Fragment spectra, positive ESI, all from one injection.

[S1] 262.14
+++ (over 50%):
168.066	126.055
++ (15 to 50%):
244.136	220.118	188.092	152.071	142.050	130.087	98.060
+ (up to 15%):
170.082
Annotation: By mass alone: 170.082 C8H12NO3+, 168.066 C8H10NO3+, 152.071 C8H10NO2+, 142.050 C6H8NO3+, 130.087 C6H12NO2+, 126.055 C6H8NO2+, 98.060 C5H8NO+. RT 2.1 min.

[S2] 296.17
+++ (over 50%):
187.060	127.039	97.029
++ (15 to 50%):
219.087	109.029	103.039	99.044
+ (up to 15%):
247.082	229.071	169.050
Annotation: By mass alone: 109.029 C6H5O2+, 103.039 C4H7O3+. RT 2.3 min.

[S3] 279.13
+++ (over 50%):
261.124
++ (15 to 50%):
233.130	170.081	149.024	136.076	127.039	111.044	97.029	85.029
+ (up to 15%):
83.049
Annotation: By mass alone: 170.081 C8H12NO3+, 136.076 C8H10NO+, 127.039 C6H7O3+, 111.044 C6H7O2+, 97.029 C5H5O2+, 85.029 C4H5O2+, 83.049 C5H7O+. Often a marker: 136.076 (tyrosine immonium); isomers are possible. RT 2.1 min.

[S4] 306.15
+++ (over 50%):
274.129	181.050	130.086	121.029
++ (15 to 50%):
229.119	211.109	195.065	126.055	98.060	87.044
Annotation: By mass alone: 130.086 C6H12NO2+, 126.055 C6H8NO2+, 98.060 C5H8NO+, 87.044 C4H7O2+. RT 2.2 min.

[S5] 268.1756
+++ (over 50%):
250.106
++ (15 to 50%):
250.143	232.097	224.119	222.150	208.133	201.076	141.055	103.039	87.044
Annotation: No confident match or formula. RT 1.9 min.

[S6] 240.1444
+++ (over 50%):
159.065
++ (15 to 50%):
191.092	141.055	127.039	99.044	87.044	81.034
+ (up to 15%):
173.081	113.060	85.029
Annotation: Unassigned. RT 2.0 min.

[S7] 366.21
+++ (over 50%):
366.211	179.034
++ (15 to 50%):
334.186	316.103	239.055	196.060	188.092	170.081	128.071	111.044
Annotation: By mass alone: 170.081 C8H12NO3+, 128.071 C6H10NO2+, 111.044 C6H7O2+. RT 2.2 min.

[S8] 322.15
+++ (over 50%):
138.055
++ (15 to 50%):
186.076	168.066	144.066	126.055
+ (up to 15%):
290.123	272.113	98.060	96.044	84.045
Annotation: By mass alone: 144.066 C6H10NO3+, 126.055 C6H8NO2+, 98.060 C5H8NO+. RT 2.0 min.

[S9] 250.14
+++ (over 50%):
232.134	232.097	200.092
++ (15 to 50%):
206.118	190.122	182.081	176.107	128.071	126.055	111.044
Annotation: By mass alone: 128.071 C6H10NO2+, 126.055 C6H8NO2+, 111.044 C6H7O2+. RT 2.1 min.

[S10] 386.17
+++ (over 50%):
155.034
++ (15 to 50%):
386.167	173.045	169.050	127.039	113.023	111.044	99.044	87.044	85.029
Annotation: By mass alone: 173.045 C7H9O5+, 169.050 C8H9O4+, 155.034 C7H7O4+, 127.039 C6H7O3+, 113.023 C5H5O3+, 111.044 C6H7O2+, 99.044 C5H7O2+, 87.044 C4H7O2+, 85.029 C4H5O2+. RT 2.2 min.

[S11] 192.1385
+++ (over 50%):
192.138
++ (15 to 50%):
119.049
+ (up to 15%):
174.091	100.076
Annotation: By mass alone: 100.076 C5H10NO+. RT 1.9 min.

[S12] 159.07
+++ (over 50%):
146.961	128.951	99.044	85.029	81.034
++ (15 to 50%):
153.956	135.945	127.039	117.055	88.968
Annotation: Likely inorganic or metal-containing ion. This scan alone may not settle the call. Confidence 0.78. RT 1.9 min.

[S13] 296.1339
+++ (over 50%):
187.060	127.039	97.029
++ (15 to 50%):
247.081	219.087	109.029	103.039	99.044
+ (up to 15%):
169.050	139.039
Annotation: By mass alone: 103.039 C4H7O3+, 99.044 C5H7O2+. RT 2.2 min.

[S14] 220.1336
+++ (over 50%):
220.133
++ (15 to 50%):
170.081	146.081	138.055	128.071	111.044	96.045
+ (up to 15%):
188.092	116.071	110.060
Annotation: By mass alone: 138.055 C7H8NO2+, 128.071 C6H10NO2+, 116.071 C5H10NO2+, 111.044 C6H7O2+, 110.060 C6H8NO+, 96.045 C5H6NO+. RT 2.0 min.

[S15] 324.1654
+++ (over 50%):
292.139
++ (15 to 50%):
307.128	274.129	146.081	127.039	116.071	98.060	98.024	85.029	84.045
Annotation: By mass alone: 146.081 C6H12NO3+, 116.071 C5H10NO2+, 98.060 C5H8NO+, 98.024 C4H4NO2+, 85.029 C4H5O2+, 84.045 C4H6NO+. Often a marker: 84.045 (glutamate or glutamine fragment); isomers are possible. RT 1.9 min.

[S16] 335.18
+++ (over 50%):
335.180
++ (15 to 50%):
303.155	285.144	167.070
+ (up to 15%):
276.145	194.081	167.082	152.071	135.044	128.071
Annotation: By mass alone: 152.071 C8H10NO2+, 128.071 C6H10NO2+. RT 1.9 min.

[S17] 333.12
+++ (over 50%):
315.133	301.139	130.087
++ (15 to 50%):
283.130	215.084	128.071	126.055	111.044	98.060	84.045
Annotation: By mass alone: 130.087 C6H12NO2+, 128.071 C6H10NO2+, 126.055 C6H8NO2+, 111.044 C6H7O2+, 98.060 C5H8NO+, 84.045 C4H6NO+. Often a marker: 84.045 (glutamate or glutamine fragment); isomers are possible. RT 2.1 min.

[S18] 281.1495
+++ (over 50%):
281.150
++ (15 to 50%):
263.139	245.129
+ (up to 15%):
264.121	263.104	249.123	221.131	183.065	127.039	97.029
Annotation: By mass alone: 127.039 C6H7O3+. RT 2.1 min.

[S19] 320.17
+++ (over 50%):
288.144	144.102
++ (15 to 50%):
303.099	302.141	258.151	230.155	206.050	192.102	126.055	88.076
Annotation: By mass alone: 144.102 C7H14NO2+, 126.055 C6H8NO2+, 88.076 C4H10NO+. RT 2.2 min.

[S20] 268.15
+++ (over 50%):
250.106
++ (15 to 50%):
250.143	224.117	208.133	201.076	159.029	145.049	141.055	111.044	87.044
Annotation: By mass alone: 87.044 C4H7O2+. RT 1.9 min.

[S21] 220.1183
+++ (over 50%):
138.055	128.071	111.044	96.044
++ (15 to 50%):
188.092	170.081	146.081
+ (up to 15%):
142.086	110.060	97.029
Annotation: By mass alone: 146.081 C6H12NO3+, 142.086 C7H12NO2+, 128.071 C6H10NO2+. RT 2.1 min.

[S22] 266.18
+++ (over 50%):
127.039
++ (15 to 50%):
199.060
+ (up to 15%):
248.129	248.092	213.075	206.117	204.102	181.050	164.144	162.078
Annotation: Unassigned. RT 2.1 min.

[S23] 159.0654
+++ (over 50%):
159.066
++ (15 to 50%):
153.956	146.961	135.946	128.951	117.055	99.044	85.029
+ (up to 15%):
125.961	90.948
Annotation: By mass alone: 117.055 C5H9O3+, 99.044 C5H7O2+, 85.029 C4H5O2+. RT 2.1 min.

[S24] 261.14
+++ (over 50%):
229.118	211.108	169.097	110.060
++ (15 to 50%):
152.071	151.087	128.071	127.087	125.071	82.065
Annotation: By mass alone: 169.097 C8H13N2O2+, 128.071 C6H10NO2+, 127.087 C6H11N2O+, 125.071 C6H9N2O+, 110.060 C6H8NO+, 82.065 C5H8N+. RT 2.1 min.

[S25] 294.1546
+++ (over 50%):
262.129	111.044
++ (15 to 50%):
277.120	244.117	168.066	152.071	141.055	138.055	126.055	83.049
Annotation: By mass alone: 83.049 C5H7O+. RT 2.0 min.

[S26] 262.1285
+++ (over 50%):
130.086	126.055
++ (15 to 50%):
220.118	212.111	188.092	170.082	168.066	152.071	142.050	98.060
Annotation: By mass alone: 170.082 C8H12NO3+, 142.050 C6H8NO3+, 130.086 C6H12NO2+, 126.055 C6H8NO2+, 98.060 C5H8NO+. RT 2.1 min.

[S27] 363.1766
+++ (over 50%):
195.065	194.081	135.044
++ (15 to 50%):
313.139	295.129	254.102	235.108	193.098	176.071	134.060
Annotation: No confident match or formula. RT 2.2 min.

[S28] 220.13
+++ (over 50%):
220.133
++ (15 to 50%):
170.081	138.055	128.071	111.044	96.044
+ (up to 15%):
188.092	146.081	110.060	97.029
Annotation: By mass alone: 146.081 C6H12NO3+, 128.071 C6H10NO2+, 111.044 C6H7O2+, 110.060 C6H8NO+, 97.029 C5H5O2+, 96.044 C5H6NO+. RT 2.1 min.

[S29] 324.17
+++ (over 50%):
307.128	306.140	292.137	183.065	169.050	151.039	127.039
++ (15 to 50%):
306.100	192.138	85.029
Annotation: By mass alone: 85.029 C4H5O2+. RT 2.2 min.

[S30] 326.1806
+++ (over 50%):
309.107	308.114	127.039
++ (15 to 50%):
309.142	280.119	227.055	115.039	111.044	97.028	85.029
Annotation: By mass alone: 115.039 C5H7O3+, 111.044 C6H7O2+, 97.028 C5H5O2+, 85.029 C4H5O2+. RT 1.9 min.

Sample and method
Source given for the study: environmental samples
Acquired on: Q Exactive
Preparation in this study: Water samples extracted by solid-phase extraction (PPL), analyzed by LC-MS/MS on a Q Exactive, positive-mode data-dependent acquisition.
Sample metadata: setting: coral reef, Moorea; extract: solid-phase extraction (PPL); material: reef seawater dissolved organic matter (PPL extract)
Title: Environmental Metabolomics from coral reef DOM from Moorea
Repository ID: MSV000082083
